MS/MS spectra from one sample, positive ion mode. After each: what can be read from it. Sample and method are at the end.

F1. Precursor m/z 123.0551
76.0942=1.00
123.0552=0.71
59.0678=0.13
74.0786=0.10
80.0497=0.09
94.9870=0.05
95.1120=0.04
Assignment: Best ion formula, uncertain: C6H7N2O+. Much of the strong signal is not assigned to this ion. The spectrum may be mixed. Retention 7.1 min. Energy setting: 50.

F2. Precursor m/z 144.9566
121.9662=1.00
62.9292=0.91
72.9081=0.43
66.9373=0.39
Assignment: Likely inorganic or metal-containing ion. The spectrum may be mixed. Retention 7.0 min. Energy setting: 50.

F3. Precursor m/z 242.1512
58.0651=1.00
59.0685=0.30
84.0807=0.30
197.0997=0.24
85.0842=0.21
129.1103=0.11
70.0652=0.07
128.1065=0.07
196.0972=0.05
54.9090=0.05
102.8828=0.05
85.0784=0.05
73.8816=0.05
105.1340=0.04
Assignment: By mass alone: 128.1065 C7H14NO+, 84.0807 C5H10N+, 70.0652 C4H8N+, 58.0651 C3H8N+. Possible markers: 84.0807 (lysine or pipecolate immonium). No confident formula. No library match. The spectrum may be mixed. Retention 7.0 min. Energy setting: 50.

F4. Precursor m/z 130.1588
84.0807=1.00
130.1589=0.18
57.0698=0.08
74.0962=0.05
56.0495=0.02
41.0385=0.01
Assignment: Best ion formula, uncertain: C8H20N+. Much of the strong signal is not assigned to this ion. The spectrum may be mixed. Retention 7.0 min. Energy setting: 50.

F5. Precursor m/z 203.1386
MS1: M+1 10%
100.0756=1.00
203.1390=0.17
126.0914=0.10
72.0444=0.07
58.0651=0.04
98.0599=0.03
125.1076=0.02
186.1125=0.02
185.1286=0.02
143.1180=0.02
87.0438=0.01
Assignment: [M+H]+ of C9H18N2O3; best candidate, uncertain: N-Acetylisoputreanine, CC(=O)NCCCNCCCC(=O)O. Class: Carboxylic acids and derivatives. Retention 7.0 min. Energy setting: 50.
Annotated peaks: 203.1390 C9H19N2O3+ precursor; 126.0914 C7H12NO+ (loss of C2H7NO2); 100.0756 C5H10NO+; 72.0444 C3H6NO+
Chance of each structure for C9H18N2O3 [M+H]+: N-Acetylisoputreanine, CC(=O)NCCCNCCCC(=O)O: 68%; none of these: 32%

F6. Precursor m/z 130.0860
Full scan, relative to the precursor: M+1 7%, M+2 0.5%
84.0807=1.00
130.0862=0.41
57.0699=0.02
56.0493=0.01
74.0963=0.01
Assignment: Likely formula C6H11NO2 ([M+H]+, ion C6H12NO2+). Retention 7.0 min. Energy setting: 50.
Annotated peaks: 130.0862 C6H12NO2+ precursor; 84.0807 C5H10N+ (loss of CH2O2)
Chance of each structure for C6H11NO2 [M+H]+: Pipecolic acid, O=C(O)C1CCCCN1: 34%; none of these: 66%

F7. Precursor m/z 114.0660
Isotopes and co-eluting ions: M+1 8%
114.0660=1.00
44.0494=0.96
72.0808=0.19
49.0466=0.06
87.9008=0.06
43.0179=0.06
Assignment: Likely formula C4H7N3O ([M+H]+, ion C4H8N3O+). Retention 7.0 min. Energy setting: 50.
Annotated peaks: 114.0660 C4H8N3O+ precursor; 44.0494 C2H6N+ (loss of C2H2N2O); 43.0179 C2H3O+ (loss of C2H5N3)
Chance of each structure for C4H7N3O [M+H]+: Creatinine, CN1CC(=O)NC1=N: 34%; none of these: 66%

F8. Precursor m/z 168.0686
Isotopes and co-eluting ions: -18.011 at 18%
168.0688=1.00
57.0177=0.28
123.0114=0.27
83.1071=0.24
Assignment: Ion formula C5H14NO3S+; adduct and structure open. A better scan would help confirm this. Retention 7.0 min. Energy setting: 50.

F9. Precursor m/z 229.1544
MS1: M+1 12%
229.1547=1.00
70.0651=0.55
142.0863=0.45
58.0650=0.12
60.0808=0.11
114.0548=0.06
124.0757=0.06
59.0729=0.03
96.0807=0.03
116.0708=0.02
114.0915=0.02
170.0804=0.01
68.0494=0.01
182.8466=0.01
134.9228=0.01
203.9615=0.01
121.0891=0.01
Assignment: [M]+ of C11H21N2O3; best candidate, uncertain: Tmap, CC(C(=O)N1CCCC1C(=O)[O-])[N+](C)(C)C. Class: Carboxylic acids and derivatives. Retention 7.1 min. Energy setting: 50.
Annotated peaks: 229.1547 C11H21N2O3+ precursor; 142.0863 C7H12NO2+ (loss of C4H9NO); 124.0757 C7H10NO+; 114.0548 C5H8NO2+; 96.0807 C6H10N+; 70.0651 C4H8N+; 60.0808 C3H10N+; 58.0650 C3H8N+
Chance of each structure for C11H20N2O3 [M]+: Tmap, CC(C(=O)N1CCCC1C(=O)[O-])[N+](C)(C)C: 70%; none of these: 30%

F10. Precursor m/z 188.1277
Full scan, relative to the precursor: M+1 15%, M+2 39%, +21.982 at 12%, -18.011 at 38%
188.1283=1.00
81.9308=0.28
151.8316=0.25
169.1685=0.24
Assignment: Ion formula C9H18NO3+; adduct and structure open. A better scan would help confirm this. Retention 7.0 min. Energy setting: 50.

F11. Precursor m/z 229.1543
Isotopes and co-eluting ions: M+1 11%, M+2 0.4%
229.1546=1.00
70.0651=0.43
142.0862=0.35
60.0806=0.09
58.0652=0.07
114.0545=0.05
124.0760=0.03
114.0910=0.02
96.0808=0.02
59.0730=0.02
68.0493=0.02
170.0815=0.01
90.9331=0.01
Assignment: [M]+ of C11H21N2O3; best candidate, uncertain: Tmap, CC(C(=O)N1CCCC1C(=O)[O-])[N+](C)(C)C. Class: Carboxylic acids and derivatives. Retention 7.0 min. Energy setting: 50.
Annotated peaks: 229.1546 C11H21N2O3+ precursor; 142.0862 C7H12NO2+ (loss of C4H9NO); 124.0760 C7H10NO+; 114.0910 C6H12NO+; 114.0545 C5H8NO2+; 96.0808 C6H10N+; 70.0651 C4H8N+; 60.0806 C3H10N+; 58.0652 C3H8N+
Chance of each structure for C11H20N2O3 [M]+: Tmap, CC(C(=O)N1CCCC1C(=O)[O-])[N+](C)(C)C: 70%; none of these: 30%

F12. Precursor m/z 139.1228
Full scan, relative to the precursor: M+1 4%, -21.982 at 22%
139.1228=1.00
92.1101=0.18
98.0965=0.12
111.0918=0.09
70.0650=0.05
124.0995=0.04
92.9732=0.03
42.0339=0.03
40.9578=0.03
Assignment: Ion formula C8H15N2+; adduct and structure open. Retention 7.0 min. Energy setting: 50.
Annotated peaks: 139.1228 C8H15N2+ precursor; 111.0918 C6H11N2+ (loss of C2H4); 98.0965 C6H12N+ (loss of C2H3N); 70.0650 C4H8N+ (loss of C4H7N); 42.0339 C2H4N+ (loss of C6H11N)

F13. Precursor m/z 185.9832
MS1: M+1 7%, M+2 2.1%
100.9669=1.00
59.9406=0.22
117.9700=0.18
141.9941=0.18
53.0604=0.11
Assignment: Likely inorganic or metal-containing ion. Retention 7.1 min. Energy setting: 50.

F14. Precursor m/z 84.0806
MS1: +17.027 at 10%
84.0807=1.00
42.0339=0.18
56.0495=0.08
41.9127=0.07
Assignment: Likely formula C5H9N ([M+H]+, ion C5H10N+). Retention 7.0 min. Energy setting: 50.
Annotated peaks: 84.0807 C5H10N+ precursor; 56.0495 C3H6N+ (loss of C2H4); 42.0339 C2H4N+ (loss of C3H6)
Chance of each structure for C5H9N [M+H]+: Pentanenitrile, CCCCC#N: 18%; 2-Methylbutyronitrile, CCC(C)C#N: 4%; none of these: 78%

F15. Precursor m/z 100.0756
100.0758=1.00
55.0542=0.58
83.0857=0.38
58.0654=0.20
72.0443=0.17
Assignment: Best ion formula, uncertain: C5H10NO+. Possibly formed in the source. The spectrum may be mixed. Retention 7.0 min. Energy setting: 50.
Annotated peaks: 100.0758 C5H10NO+ precursor; 72.0443 C3H6NO+ (loss of C2H4); 58.0654 C3H8N+ (loss of C2H2O); 55.0542 C4H7+ (loss of CH3NO)

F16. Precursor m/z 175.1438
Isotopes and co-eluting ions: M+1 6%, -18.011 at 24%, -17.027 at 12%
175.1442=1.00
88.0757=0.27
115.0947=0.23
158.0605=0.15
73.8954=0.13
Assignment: Ion formula C8H19N2O2+; adduct and structure open. Retention 7.0 min. Energy setting: 50.

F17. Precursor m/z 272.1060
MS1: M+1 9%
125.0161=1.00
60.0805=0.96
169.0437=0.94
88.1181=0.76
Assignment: Best ion formula, uncertain: C11H18N3O3S+. Retention 7.0 min. Energy setting: 50.
Annotated peaks: 169.0437 C7H9N2OS+; 125.0161 C5H5N2S+; 60.0805 C3H10N+
Chance of each structure for C11H18N3O3S [M+H]+: CC(=O)Sc1ncc(CC(C(=O)O)[N+](C)(C)C)[nH]1: 11%; none of these: 89%

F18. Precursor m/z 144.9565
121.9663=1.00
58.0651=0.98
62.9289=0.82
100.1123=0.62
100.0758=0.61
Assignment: Likely inorganic or metal-containing ion. The spectrum may be mixed. Retention 7.1 min. Energy setting: 50.

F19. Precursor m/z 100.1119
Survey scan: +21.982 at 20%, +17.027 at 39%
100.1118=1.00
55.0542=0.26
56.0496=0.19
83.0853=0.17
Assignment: [M+H]+ of C6H13N; best candidate, uncertain: Cyclohexylamine, NC1CCCCC1. Class: Organonitrogen compounds. Retention 7.0 min. Energy setting: 50.
Annotated peaks: 100.1118 C6H14N+ precursor; 83.0853 C6H11+ (loss of NH3); 56.0496 C3H6N+ (loss of C3H8); 55.0542 C4H7+ (loss of C2H7N)
Chance of each structure for C6H13N [M+H]+: Cyclohexylamine, NC1CCCCC1: 59%; none of these: 41%

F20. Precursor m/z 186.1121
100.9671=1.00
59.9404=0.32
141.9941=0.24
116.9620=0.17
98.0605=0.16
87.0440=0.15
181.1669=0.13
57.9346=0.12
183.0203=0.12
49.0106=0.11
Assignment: Ion formula C9H16NO3+; adduct and structure open. A better scan would help confirm this. Much of the strong signal is not assigned to this ion. The spectrum may be mixed. Retention 7.0 min. Energy setting: 50.

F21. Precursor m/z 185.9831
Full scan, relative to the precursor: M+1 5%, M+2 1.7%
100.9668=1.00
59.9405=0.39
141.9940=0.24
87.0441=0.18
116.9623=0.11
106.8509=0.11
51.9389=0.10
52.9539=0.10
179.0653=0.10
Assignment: Likely inorganic or metal-containing ion. Retention 7.0 min. Energy setting: 50.

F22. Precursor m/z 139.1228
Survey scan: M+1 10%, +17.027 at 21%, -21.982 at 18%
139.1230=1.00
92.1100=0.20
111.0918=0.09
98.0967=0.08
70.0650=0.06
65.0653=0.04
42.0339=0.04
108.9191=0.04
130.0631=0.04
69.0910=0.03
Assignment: Ion formula C8H15N2+; adduct and structure open. A better scan would help confirm this. Retention 7.1 min. Energy setting: 50.

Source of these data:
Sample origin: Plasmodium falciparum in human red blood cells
Instrument: Thermo Orbitrap Exploris 240
Time: 12 h
Health: infected
Strain: PfD7-GFP
Dose: 41 µM
Material: red blood cells
Sample: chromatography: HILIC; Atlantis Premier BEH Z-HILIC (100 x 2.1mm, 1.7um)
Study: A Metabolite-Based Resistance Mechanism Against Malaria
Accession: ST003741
